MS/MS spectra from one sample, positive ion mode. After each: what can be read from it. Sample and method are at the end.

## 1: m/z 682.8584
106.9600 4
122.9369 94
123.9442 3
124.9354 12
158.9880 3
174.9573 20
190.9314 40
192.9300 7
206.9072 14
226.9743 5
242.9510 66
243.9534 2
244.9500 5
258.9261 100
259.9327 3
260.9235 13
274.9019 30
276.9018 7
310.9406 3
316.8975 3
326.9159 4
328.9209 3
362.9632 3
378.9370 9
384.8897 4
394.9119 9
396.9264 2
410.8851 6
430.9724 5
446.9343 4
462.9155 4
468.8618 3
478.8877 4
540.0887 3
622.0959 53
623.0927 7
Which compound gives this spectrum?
Reads as inorganic or metal-containing ion. Estimated probability 0.80. It comes off at 1.3 min.

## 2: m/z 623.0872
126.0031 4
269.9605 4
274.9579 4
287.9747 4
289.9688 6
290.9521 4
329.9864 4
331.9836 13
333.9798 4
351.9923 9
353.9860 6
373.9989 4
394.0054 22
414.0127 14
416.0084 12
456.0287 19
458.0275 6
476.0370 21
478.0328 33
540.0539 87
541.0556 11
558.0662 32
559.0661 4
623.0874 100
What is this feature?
Candidate ion formulas, none certain: C18H29N2O18P2+, score 0.17. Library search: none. It comes off at 4.3 min.

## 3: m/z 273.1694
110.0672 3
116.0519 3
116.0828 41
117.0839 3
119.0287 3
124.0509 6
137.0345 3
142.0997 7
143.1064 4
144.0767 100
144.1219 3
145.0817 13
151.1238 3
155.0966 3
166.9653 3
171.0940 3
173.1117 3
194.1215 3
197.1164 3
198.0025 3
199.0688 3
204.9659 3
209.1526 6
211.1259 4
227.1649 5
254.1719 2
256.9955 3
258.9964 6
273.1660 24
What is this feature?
Candidate ion formulas, none certain: C14H25O5+, score 0.68. If right, neutral C14H24O5, [M+H]+. Under C14H25O5+: fragment formulas: 227.1649 C13H23O3+, 209.1526 C13H21O2+. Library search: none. It comes off at 3.1 min.

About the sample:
Source given for the study: Colostethus panamansis
Acquired on: maXis
Study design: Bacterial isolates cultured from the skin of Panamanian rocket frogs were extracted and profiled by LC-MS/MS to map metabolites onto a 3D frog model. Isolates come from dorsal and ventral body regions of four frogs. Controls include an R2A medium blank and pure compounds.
Setting: dorsal skin
Medium: R2A broth
Extract: ethyl acetate
Title: 3D molecular cartography of the Panamanian rocket frog Colostethus panamansis (Dendrobatidae)
